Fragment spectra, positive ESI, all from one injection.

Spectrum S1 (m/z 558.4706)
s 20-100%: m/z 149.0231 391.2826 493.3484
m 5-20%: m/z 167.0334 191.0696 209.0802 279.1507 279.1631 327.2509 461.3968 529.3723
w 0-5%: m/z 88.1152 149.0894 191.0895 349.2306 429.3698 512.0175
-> Ion formula probably C32H64NO6+. Some main peaks are unassigned, so the spectrum may be mixed. tR 311 s.

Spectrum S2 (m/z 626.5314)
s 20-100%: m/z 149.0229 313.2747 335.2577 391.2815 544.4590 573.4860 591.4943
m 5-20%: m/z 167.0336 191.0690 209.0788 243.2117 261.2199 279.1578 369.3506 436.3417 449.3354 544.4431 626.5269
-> Ion formula probably C37H72NO6+. tR 350 s.
Annotated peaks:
- 149.0229 = C8H5O3+
- 167.0336 = C8H7O4+
- 191.0690 = C11H11O3+
- 243.2117 = C18H27+
- 261.2199 = C18H29O+
- 279.1578 = C16H23O4+
- 313.2747 = C19H37O3+
- 335.2577 = C21H35O3+
- 544.4590 = C31H62NO6+ loss of C6H10
- 573.4860 = C37H65O4+ loss of 2 H2O + NH3
- 591.4943 = C37H67O5+ loss of H2O + NH3
- 626.5269 = precursor

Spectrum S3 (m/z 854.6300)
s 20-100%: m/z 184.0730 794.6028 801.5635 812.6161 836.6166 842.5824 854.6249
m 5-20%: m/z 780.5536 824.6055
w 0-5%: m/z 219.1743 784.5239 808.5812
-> Neutral losses: H2O to 836.6166, C2H2O to 812.6161. No formula scored well. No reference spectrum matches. tR 352 s.

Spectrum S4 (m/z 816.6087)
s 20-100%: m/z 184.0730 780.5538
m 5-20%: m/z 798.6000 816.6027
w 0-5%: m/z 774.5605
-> Ion formula probably C45H87NO9P+. Some main peaks are unassigned, so the spectrum may be mixed. tR 338 s.

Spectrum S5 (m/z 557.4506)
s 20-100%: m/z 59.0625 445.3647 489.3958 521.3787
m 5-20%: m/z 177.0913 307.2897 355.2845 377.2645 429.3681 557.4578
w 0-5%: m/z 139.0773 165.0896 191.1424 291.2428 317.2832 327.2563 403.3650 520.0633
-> Composition C31H61N2O6+; not identified further. Another ion of the same compound would help confirm this. Some main peaks are unassigned, so the spectrum may be mixed. tR 355 s.

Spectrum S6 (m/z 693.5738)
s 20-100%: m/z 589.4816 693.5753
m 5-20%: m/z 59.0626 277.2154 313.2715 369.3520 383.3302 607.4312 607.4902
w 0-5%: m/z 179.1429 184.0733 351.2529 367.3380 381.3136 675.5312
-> Ion formula probably C41H77N2O6+. Another ion of the same compound would help confirm this. tR 363 s.
Annotated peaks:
- 277.2154 = C18H29O2+
- 313.2715 = C19H37O3+
- 351.2529 = C21H35O4+
- 369.3520 = C27H45+
- 589.4816 = C37H65O5+ loss of C4H12N2O
- 607.4902 = C37H67O6+ loss of C4H10N2
- 693.5753 = precursor

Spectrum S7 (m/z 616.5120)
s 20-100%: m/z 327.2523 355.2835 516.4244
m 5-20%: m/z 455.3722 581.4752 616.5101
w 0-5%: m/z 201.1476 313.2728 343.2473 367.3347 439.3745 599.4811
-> Ranked ion formulas (unconfirmed): C35H70NO7+ (score 0.79, explains 84%). Under C35H70NO7+: fragment formulas: 581.4752 C35H65O6+, 516.4244 C29H58NO6+, 455.3722 C27H51O5+, 439.3745 C27H51O4+, 355.2835 C21H39O4+, 327.2523 C19H35O4+. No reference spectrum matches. tR 353 s.

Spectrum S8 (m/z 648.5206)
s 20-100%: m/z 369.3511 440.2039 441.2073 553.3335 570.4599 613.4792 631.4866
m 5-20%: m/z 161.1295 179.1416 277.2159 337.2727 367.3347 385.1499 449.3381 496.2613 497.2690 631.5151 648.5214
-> Ion formula probably C39H70NO6+. tR 340 s.
Annotated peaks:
- 179.1416 = C12H19O+
- 277.2159 = C18H29O2+
- 337.2727 = C21H37O3+
- 367.3347 = C27H43+
- 369.3511 = C27H45+
- 570.4599 = C37H62O4+•
- 613.4792 = C39H65O5+ loss of H2O + NH3
- 631.5151 = C39H69NO5+•
- 648.5214 = precursor

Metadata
Species: Homo sapiens
Study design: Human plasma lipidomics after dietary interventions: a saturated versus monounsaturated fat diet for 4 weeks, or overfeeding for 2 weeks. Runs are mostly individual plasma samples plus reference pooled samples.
Material: plasma
Project: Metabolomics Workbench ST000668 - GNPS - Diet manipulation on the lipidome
